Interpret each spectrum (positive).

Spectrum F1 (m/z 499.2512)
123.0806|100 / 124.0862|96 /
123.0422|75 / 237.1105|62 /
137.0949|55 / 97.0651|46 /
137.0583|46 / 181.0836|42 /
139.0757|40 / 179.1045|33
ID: Best ion formula, uncertain: C23H40NaO10+. Eluted at 10.6 min.

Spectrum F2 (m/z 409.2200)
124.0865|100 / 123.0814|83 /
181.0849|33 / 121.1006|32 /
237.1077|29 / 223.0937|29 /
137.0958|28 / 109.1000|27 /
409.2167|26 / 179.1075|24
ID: Best ion formula, uncertain: C20H34NaO7+. This spectrum alone may not be enough to confirm it. Eluted at 10.6 min.

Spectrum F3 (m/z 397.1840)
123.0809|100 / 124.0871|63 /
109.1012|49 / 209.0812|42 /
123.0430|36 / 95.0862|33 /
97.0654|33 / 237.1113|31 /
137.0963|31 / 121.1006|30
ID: By mass alone: 95.0862 C7H11+. Ranked ion formulas (unconfirmed): C18H30NaO8+ (score 0.08, explains 96%). Eluted at 10.7 min.

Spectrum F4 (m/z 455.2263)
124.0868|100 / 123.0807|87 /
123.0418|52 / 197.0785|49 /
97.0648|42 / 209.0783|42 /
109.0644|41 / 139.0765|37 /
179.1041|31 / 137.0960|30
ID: C21H36NaO9+; most likely C21H36O9 as [M+Na]+. No structure assigned. This scan alone may not settle the call. Eluted at 10.7 min.

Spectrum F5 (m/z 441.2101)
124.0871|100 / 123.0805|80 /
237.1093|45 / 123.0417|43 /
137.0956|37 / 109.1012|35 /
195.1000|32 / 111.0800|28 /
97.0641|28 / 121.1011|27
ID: Ranked ion formulas (unconfirmed): C17H33N2O11+ (score 0.11, explains 96%). Eluted at 10.8 min.

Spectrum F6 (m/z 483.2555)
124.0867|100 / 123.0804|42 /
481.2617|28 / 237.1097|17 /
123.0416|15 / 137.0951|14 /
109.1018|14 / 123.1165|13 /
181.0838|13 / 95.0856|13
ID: By mass alone: 109.1018 C8H13+. Ranked ion formulas (unconfirmed): C23H40NaO9+ (score 0.10, explains 93%); C20H39N2O11+ (score 0.09, explains 86%). Eluted at 10.8 min.

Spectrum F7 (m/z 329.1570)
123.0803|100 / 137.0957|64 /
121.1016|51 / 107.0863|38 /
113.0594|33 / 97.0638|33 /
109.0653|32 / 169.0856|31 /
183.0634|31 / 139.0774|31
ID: By mass alone: 107.0863 C8H11+. Ranked ion formulas (unconfirmed): C16H25O7+ (score 0.16, explains 95%); C14H26NaO7+ (score 0.08, explains 95%). Eluted at 10.8 min.

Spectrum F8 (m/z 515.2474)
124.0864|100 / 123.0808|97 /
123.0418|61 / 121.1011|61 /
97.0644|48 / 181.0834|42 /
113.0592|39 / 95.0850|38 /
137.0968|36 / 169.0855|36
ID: Best ion formula, uncertain: C21H35N6O9+. This spectrum alone may not be enough to confirm it. Eluted at 10.8 min.

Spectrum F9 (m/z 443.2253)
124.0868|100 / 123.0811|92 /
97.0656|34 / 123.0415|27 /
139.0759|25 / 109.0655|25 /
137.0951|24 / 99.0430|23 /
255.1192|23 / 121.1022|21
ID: Ranked ion formulas (unconfirmed): C20H36NaO9+ (score 0.17, explains 96%). Eluted at 10.8 min.

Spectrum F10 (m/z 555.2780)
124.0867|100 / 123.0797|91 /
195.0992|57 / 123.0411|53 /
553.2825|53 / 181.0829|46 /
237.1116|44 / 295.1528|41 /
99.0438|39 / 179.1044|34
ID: Ranked ion formulas (unconfirmed): C26H44NaO11+ (score 0.10, explains 94%). Eluted at 10.8 min.

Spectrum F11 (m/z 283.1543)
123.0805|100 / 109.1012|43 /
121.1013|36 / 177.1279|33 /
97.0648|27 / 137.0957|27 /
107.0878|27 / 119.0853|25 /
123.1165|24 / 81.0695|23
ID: Likely artemisinin, CC1CCC2C(C)C(=O)OC3OC4(C)CCC1C32OO4 (C15H22O5, [M+H]+). Eluted at 10.9 min.
Possible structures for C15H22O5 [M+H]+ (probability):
- artemisinin, CC1CCC2C(C)C(=O)OC3OC4(C)CCC1C32OO4, p=0.72
- CC1CCC2CC(=O)OC3(C)OC4(C)CCC1C23OO4, p=0.05
- CC1CCC23OOC(C)(O2)C2OC3(C1)C(C)C(=O)C2C, p=0.04
- CC1COC2OC3(C)CCC4C(C)C(=O)CC1C24OO3, p=0.03
- none of these, p=0.16

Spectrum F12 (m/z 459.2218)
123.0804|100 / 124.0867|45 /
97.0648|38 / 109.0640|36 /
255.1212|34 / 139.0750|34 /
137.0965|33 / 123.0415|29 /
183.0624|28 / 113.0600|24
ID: No confident match or formula. Eluted at 10.9 min.

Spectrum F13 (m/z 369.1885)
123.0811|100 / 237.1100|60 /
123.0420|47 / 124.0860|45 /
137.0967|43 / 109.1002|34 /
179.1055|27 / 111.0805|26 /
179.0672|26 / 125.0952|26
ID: Best ion formula, uncertain: C19H29O7+. This spectrum alone may not be enough to confirm it. Eluted at 11.0 min.

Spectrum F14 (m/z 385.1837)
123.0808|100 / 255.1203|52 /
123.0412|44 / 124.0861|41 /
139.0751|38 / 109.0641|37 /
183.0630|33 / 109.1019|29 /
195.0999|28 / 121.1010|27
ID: By mass alone: 109.1019 C8H13+. Eluted at 11.0 min.

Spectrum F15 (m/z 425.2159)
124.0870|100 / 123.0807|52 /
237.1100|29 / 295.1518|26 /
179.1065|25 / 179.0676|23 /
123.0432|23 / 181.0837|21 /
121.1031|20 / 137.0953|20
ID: Best ion formula, uncertain: C20H34NaO8+. This spectrum alone may not be enough to confirm it. Eluted at 11.0 min.

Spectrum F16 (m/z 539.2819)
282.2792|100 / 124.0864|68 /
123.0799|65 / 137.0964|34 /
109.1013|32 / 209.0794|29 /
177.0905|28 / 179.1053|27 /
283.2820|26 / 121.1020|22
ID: Unassigned. Eluted at 11.1 min.

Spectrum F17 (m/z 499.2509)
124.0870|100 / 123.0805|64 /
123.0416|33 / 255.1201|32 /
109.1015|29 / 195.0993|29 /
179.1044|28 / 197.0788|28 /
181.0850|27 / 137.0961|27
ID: Best ion formula, uncertain: C23H40NaO10+. Eluted at 11.1 min.

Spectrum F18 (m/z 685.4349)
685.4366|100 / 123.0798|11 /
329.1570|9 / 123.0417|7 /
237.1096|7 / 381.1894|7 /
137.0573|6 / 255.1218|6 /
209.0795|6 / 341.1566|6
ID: Best ion formula, uncertain: C42H63NaO4P+. This ion alone may not settle the call. Eluted at 11.2 min.

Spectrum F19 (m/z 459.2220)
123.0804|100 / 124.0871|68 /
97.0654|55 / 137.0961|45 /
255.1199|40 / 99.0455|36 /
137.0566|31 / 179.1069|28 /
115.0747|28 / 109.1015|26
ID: By mass alone: 109.1015 C8H13+, 99.0455 C5H7O2+. Ranked ion formulas (unconfirmed): C17H35N2O12+ (score 0.08, explains 100%). Eluted at 11.3 min.

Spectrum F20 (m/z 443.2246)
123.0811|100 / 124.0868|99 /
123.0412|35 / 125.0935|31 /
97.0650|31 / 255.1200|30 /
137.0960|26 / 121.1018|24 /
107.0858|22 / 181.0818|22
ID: By mass alone: 107.0858 C8H11+. Ranked ion formulas (unconfirmed): C20H36NaO9+ (score 0.14, explains 92%). Eluted at 11.3 min.

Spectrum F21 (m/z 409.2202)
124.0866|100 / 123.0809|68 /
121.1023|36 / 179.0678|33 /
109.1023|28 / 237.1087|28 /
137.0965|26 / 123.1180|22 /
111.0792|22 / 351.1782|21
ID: Best ion formula, uncertain: C20H34NaO7+. This spectrum alone may not be enough to confirm it. Eluted at 11.3 min.

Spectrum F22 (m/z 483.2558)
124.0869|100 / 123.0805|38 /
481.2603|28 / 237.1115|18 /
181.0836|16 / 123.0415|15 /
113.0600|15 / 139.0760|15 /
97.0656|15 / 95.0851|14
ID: Ranked ion formulas (unconfirmed): C20H39N2O11+ (score 0.15, explains 89%). Eluted at 11.3 min.

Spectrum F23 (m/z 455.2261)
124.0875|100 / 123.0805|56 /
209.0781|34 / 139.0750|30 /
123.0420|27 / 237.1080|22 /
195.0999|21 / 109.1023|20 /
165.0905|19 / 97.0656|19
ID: Best ion formula, uncertain: C21H36NaO9+. This spectrum alone may not be enough to confirm it. Eluted at 11.4 min.

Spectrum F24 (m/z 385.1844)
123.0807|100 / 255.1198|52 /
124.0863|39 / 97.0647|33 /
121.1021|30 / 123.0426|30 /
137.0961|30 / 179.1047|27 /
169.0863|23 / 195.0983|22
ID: Ranked ion formulas (unconfirmed): C17H30NaO8+ (score 0.10, explains 100%). Eluted at 11.5 min.

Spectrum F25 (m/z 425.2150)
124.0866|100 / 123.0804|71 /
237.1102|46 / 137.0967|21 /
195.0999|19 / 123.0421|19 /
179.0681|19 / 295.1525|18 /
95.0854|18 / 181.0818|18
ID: Best ion formula, uncertain: C20H34NaO8+. This spectrum alone may not be enough to confirm it. Eluted at 11.5 min.

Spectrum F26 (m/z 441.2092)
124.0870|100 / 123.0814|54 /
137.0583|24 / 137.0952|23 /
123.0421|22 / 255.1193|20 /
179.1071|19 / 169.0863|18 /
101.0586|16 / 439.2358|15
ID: Ranked ion formulas (unconfirmed): C20H34NaO9+ (score 0.14, explains 96%). Eluted at 11.5 min.

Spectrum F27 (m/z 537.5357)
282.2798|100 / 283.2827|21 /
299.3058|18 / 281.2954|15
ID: Tentatively N-[2-(hexadecanoylamino)ethyl]hexadecanamide, CCCCCCCCCCCCCCCC(=O)NCCNC(=O)CCCCCCCCCCCCCCC or a related isomer (C34H68N2O2, [M+H]+). Eluted at 11.6 min.
Possible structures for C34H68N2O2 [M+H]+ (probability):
- N-[2-(hexadecanoylamino)ethyl]hexadecanamide, CCCCCCCCCCCCCCCC(=O)NCCNC(=O)CCCCCCCCCCCCCCC, p=0.68
- none of these, p=0.32

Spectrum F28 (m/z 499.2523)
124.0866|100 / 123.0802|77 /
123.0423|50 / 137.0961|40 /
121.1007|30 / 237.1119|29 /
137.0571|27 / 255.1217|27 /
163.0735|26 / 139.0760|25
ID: Best ion formula, uncertain: C23H40NaO10+. Eluted at 11.6 min.

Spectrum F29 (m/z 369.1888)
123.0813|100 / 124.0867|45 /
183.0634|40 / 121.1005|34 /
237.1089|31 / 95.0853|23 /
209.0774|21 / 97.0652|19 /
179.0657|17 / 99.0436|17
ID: Best ion formula, uncertain: C19H29O7+. This spectrum alone may not be enough to confirm it. Eluted at 11.6 min.

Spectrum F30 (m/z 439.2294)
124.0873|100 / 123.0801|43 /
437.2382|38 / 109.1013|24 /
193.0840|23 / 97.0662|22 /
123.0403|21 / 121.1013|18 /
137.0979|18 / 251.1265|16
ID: By mass alone: 97.0662 C6H9O+. Eluted at 11.7 min.

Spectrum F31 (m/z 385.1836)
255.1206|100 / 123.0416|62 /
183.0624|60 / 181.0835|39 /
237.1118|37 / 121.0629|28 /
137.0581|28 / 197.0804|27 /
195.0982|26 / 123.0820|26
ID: Best ion formula, uncertain: C17H30NaO8+. Eluted at 12.0 min.

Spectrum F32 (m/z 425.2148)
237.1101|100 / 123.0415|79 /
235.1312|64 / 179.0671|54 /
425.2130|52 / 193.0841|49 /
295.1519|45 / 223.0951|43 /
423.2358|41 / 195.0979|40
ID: C20H34NaO8+; most likely C20H34O8 as [M+Na]+. No structure assigned. Eluted at 12.0 min.

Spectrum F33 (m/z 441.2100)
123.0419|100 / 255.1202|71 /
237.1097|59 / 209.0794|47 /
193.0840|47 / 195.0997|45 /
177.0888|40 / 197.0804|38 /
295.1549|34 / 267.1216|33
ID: Ranked ion formulas (unconfirmed): C20H34NaO9+ (score 0.12, explains 96%). Eluted at 12.0 min.

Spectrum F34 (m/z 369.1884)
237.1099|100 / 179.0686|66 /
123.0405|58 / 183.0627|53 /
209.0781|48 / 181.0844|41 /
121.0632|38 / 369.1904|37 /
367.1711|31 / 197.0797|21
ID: C17H30NaO7+; most likely C17H30O7 as [M+Na]+. No structure assigned. This scan alone may not settle the call. Eluted at 12.1 min.

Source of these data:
Instrument: maXis
Method: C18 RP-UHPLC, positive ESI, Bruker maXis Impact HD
Run type: blank
Title: feeding study
